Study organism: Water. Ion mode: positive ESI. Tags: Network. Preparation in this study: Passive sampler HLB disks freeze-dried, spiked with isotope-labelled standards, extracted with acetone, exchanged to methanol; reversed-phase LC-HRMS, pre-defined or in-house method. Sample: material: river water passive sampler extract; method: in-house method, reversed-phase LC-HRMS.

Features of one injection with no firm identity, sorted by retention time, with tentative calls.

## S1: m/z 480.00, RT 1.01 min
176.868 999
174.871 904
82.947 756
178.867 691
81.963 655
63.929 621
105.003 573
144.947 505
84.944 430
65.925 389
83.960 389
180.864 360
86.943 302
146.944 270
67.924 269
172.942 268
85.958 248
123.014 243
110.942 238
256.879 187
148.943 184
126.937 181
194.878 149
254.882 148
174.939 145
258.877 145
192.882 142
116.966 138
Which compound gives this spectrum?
Likely inorganic or metal-containing ion.

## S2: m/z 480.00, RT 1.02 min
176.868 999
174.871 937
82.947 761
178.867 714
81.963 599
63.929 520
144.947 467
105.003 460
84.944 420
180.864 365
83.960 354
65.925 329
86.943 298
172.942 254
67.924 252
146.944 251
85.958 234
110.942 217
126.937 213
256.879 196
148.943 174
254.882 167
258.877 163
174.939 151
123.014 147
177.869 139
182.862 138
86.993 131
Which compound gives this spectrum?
Likely inorganic or metal-containing ion.

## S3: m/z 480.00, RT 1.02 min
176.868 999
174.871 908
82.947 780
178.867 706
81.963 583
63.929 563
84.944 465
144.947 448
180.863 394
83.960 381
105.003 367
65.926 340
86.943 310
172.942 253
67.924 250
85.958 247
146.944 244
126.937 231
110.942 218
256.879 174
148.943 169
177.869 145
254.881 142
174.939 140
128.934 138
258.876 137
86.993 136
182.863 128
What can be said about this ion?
Likely inorganic or metal-containing ion.

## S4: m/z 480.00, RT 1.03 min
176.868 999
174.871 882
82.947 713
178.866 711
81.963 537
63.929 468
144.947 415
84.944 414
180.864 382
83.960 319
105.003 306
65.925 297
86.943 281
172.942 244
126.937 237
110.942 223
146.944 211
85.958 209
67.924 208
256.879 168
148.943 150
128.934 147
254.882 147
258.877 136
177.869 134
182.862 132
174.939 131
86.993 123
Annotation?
Likely inorganic or metal-containing ion.

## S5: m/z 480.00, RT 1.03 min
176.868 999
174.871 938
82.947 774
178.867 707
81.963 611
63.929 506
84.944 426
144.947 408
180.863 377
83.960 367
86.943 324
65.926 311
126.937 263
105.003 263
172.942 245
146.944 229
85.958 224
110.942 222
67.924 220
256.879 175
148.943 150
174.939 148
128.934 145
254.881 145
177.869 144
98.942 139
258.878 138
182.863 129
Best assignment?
Likely inorganic or metal-containing ion.

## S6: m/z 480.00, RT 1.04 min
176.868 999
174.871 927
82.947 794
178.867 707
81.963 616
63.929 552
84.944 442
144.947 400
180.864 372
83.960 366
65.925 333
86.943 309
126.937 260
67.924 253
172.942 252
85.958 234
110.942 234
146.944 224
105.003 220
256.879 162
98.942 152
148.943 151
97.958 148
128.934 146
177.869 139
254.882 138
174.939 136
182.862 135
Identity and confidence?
Likely inorganic or metal-containing ion.

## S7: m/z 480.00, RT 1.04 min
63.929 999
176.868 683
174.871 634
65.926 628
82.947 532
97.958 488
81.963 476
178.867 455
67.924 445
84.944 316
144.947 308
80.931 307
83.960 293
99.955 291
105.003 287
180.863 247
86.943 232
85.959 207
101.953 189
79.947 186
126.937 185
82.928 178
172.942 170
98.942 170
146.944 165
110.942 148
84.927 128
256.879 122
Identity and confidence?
Likely inorganic or metal-containing ion.

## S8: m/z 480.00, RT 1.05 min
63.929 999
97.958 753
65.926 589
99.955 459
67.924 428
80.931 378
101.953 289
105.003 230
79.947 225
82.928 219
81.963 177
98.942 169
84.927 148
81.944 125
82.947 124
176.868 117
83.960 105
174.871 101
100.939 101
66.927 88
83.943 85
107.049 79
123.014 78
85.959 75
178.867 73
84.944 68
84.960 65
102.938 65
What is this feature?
Likely inorganic or metal-containing ion.

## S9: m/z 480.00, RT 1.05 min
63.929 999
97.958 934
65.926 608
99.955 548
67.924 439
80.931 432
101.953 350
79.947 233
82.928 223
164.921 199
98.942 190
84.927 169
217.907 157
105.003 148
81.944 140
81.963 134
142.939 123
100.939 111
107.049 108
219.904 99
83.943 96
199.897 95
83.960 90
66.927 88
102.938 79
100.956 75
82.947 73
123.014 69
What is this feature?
Likely inorganic or metal-containing ion.

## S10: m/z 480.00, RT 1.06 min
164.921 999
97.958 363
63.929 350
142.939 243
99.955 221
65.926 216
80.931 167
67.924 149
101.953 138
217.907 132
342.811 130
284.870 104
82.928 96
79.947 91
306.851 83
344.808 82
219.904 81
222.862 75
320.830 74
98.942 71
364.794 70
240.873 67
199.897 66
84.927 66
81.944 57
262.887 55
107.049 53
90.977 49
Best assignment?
Likely inorganic or metal-containing ion. A better scan would help confirm this.

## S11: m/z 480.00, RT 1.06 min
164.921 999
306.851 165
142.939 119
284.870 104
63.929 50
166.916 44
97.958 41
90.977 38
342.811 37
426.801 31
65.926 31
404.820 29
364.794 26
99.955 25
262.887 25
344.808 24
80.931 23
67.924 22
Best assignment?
Likely inorganic or metal-containing ion.

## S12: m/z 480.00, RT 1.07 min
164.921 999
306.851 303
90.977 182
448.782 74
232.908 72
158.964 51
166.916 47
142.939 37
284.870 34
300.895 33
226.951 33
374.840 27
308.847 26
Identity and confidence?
Likely inorganic or metal-containing ion.

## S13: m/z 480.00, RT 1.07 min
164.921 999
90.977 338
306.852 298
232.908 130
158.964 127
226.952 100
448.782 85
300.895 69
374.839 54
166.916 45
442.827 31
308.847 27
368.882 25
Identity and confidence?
Likely inorganic or metal-containing ion.

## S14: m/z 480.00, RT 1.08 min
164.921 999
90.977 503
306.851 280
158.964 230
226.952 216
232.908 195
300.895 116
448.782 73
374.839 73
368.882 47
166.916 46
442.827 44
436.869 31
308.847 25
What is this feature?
Likely inorganic or metal-containing ion.

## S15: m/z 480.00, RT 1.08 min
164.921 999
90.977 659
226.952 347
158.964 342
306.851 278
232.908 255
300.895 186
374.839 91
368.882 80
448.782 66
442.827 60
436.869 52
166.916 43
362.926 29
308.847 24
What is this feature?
Likely inorganic or metal-containing ion.
